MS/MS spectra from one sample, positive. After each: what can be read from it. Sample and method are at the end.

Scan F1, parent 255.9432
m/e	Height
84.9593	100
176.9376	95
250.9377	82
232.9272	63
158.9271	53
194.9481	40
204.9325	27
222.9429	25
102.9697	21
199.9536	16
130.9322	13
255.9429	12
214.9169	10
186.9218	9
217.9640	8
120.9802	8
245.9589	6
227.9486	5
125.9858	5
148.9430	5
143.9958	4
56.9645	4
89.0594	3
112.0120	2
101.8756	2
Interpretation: Likely inorganic or metal-containing ion. Eluted at 13.9 min. Collision energy 35.

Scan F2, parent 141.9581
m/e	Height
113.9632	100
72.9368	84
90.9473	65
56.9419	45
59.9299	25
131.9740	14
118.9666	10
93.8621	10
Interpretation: Likely inorganic or metal-containing ion. Eluted at 13.9 min. Collision energy 35.

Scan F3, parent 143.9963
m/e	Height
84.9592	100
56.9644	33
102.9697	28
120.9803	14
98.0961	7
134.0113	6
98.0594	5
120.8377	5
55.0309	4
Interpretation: Likely inorganic or metal-containing ion. Eluted at 13.9 min. Collision energy 35.

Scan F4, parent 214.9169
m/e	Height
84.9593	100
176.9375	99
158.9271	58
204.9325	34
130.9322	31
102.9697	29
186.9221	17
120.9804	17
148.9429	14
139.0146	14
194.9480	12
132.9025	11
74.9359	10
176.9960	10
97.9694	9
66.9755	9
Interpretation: Likely inorganic or metal-containing ion. Eluted at 13.9 min. Collision energy 35.

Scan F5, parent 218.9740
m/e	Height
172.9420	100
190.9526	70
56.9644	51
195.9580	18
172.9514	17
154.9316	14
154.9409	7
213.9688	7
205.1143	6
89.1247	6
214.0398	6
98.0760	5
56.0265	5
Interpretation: Likely inorganic or metal-containing ion. Eluted at 13.9 min. Collision energy 35.

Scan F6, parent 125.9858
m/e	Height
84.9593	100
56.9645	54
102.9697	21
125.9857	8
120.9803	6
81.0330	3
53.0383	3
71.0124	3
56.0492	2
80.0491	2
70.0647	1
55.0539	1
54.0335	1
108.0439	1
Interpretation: Probably not a sample metabolite as such: calcium adduct ion, CaC3H4NO2+. Eluted at 13.9 min. Collision energy 35.

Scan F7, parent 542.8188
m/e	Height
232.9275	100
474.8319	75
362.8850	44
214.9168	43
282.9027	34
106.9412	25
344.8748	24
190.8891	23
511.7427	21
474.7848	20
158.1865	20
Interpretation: Likely inorganic or metal-containing ion. Eluted at 13.9 min. Collision energy 35.

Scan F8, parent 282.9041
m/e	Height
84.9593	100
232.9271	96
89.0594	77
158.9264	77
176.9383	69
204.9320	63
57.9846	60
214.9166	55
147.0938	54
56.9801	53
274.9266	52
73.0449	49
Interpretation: Likely inorganic or metal-containing ion. Eluted at 13.9 min. Collision energy 35.

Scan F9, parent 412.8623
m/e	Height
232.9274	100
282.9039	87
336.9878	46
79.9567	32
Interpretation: Likely inorganic or metal-containing ion. Eluted at 13.9 min. Collision energy 35.

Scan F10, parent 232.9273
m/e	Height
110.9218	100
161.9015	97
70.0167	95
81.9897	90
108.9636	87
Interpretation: Likely inorganic or metal-containing ion. Eluted at 13.9 min. Collision energy 35.

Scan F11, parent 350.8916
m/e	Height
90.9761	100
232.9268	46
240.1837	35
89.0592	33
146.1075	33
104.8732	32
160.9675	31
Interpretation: Likely inorganic or metal-containing ion. Eluted at 13.9 min. Collision energy 35.

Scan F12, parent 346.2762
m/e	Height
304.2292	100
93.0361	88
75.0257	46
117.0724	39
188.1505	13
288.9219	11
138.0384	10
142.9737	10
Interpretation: Precursor loses C3H6 to 304.2292. Ranked ion formulas (unconfirmed): C19H40NO2S+ 0.27. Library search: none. Eluted at 13.9 min. Collision energy 35.

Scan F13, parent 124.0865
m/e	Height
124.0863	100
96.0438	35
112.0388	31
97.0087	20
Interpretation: Ion formula C6H10N3+; adduct and structure open. A better scan would help confirm this. The spectrum may be mixed. Eluted at 13.9 min. Collision energy 35.

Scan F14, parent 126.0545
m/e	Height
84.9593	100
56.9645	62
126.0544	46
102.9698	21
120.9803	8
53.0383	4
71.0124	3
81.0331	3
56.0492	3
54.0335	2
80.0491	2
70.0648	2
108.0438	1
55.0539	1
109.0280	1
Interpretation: Ion formula C6H8NO2+; adduct and structure open. A better scan would help confirm this. Much of the strong signal is not assigned to this ion. The spectrum may be mixed. Eluted at 13.9 min. Collision energy 35.

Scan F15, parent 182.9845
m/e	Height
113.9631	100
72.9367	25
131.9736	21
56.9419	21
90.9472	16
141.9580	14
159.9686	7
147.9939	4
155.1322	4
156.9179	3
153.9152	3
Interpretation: Likely inorganic or metal-containing ion. Eluted at 13.9 min. Collision energy 35.

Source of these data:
Species: Homo sapiens
Instrument: Obitrap ID-X Tribrid
Material: tibial bone
Time: 2-10 days (fresh, pre-placement)
Method: HILIC, positive ESI, metabolomics
Decomposition stage: Fresh
Clinical group: deceased body donor
Title: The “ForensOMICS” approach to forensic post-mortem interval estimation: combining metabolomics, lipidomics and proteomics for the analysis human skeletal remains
